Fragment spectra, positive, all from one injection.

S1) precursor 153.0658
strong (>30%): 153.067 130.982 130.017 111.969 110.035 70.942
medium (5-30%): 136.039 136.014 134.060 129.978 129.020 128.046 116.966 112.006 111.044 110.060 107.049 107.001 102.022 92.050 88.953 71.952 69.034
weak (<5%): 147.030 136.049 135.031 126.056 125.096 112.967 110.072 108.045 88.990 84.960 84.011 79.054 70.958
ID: Ion C7H9N2O2+, likely [M+H]+ of C7H8N2O2; structure open. Observed at 0.4 min.

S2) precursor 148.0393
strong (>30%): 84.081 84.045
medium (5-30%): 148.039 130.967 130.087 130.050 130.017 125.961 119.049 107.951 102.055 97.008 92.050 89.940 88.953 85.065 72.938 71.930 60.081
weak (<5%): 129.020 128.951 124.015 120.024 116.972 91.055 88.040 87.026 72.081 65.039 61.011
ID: Tentative composition C8H6NO2+. May be an in-source fragment. Observed at 0.4 min.

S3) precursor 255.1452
strong (>30%): 209.129 196.097 [C10H14NO3+ (CH5N3 lost)] 195.113 [C10H15N2O2+ (CH4N2O lost)] 150.091 [C9H12NO+] 123.092 [C7H11N2+] 81.034 [C5H5O+]
medium (5-30%): 241.884 236.128 232.928 176.938 151.030 140.082 [C6H10N3O+] 134.922 127.879 116.071 [C5H10NO2+] 113.927 109.076 [C6H9N2+] 101.059 [C5H9O2+] 84.081 [C5H10N+] 70.066 [C4H8N+] 60.056
ID: Ion C11H19N4O3+, likely [M+H]+ of C11H18N4O3; structure open. Observed at 0.5 min.

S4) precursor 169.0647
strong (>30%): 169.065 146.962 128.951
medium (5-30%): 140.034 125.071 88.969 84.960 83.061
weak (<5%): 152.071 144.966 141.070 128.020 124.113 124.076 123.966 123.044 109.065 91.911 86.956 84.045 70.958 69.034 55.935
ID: Tentative composition C12H9O+. May be an in-source fragment. Much of the strong signal is not assigned to this ion. Observed at 0.6 min.

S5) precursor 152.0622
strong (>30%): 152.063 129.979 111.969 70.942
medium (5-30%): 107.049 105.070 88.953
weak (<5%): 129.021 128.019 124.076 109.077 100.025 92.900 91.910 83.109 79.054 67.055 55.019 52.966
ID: Unassigned. Observed at 0.6 min.

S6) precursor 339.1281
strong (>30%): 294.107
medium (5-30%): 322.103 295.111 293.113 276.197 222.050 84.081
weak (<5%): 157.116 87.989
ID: Neutral losses: CH3NO to 294.107. By mass alone: 84.081 C5H10N+. Observed at 2.4 min.

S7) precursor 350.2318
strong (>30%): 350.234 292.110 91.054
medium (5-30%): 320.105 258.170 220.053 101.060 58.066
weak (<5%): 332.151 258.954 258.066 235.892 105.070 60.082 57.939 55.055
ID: By mass alone: 105.070 C8H9+, 101.060 C5H9O2+, 91.054 C7H7+, 58.066 C3H8N+, 55.055 C4H7+. Observed at 2.7 min.

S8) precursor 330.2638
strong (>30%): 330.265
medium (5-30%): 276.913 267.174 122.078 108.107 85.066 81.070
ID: Tentative composition C18H36NO4+. Observed at 3.2 min.

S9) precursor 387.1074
strong (>30%): 387.108 [C20H19O8+ precursor] 369.242 351.233 207.029 [C10H7O5+] 131.049 [C9H7O+]
medium (5-30%): 374.675 263.055 [C13H11O6+] 240.979 211.146 209.045 [C10H9O5+] 179.034 [C9H7O4+] 163.112 163.074 162.068 [C10H10O2+•] 161.023 [C9H5O3+] 150.068 [C9H10O2+•] 149.060 [C9H9O2+] 147.043 137.061 [C8H9O2+] 131.086 [C10H11+] 121.101 [C9H13+] 119.086 [C9H11+] 98.919 95.086 [C7H11+] 81.071 [C6H9+] 78.938 69.090
ID: [M+H]+ of C20H18O8; best candidate, uncertain: Cleomiscosin A, COc1cc(C2Oc3c(OC)cc4ccc(=O)oc4c3OC2CO)ccc1O. Class: Coumarinolignans. Observed at 3.8 min.
Structure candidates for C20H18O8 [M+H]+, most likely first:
  Cleomiscosin A, COc1cc(C2Oc3c(OC)cc4ccc(=O)oc4c3OC2CO)ccc1O 0.55
  Cleomiscosin B, COc1cc(C2Oc3c(c(OC)cc4ccc(=O)oc34)OC2CO)ccc1O 0.25
  COc1cc(O)cc(C2Oc3c(c(OC)cc4ccc(=O)oc34)OC2CO)c1 0.04
  something else 0.16

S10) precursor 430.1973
strong (>30%): 305.113 [C15H17N2O5+]
medium (5-30%): 411.293 264.088 [C13H14NO5+] 246.076 [C13H12NO4+] 245.092 [C13H13N2O3+] 243.112 [C14H15N2O2+] 160.077 [C10H10NO+] 126.091 [C7H12NO+] 83.086 [C6H11+] 55.055 [C4H7+]
weak (<5%): 389.231 306.116 173.133 107.086 95.086 81.070
ID: Tentative composition C22H28N3O6+. Observed at 4.1 min.

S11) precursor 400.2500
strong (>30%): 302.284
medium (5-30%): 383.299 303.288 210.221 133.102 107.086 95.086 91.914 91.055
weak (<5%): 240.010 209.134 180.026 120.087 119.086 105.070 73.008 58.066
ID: Tentative formulas, best first: C21H38NO4S+ (score 0.10, explains 57%). By mass alone: 107.086 C8H11+, 95.086 C7H11+, 91.055 C7H7+. Observed at 4.2 min.

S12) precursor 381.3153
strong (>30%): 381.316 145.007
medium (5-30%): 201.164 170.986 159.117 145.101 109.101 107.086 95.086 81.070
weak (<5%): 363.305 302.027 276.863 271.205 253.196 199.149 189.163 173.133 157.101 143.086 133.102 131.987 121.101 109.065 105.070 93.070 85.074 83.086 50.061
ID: The ion is C27H41O+. Much of the strong signal is not assigned to this ion. Observed at 4.4 min.

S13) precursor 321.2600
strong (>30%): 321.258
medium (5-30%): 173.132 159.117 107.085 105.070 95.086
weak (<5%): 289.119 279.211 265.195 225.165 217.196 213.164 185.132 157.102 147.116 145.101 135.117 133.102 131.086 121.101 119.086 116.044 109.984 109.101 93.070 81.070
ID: By mass alone: 157.102 C12H13+, 135.117 C10H15+, 133.102 C10H13+, 131.086 C10H11+, 121.101 C9H13+, 119.086 C9H11+, 109.101 C8H13+, 107.085 C8H11+, 105.070 C8H9+, 95.086 C7H11+, 93.070 C7H9+, 81.070 C6H9+. Observed at 5.7 min.

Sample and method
Organism: Rattus norvegicus
MS platform: Q Exactive
Study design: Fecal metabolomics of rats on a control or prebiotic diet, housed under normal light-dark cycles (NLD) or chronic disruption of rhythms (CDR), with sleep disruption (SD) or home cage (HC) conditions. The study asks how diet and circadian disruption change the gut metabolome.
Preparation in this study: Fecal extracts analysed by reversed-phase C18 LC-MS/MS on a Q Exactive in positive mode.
Treatment: control diet
Material: feces
Setting: normal light-dark cycle
Study: ONR Primary - Rat - fecal
Keywords: ONR, Stool, metabolomics, sleep, GNPS
Repository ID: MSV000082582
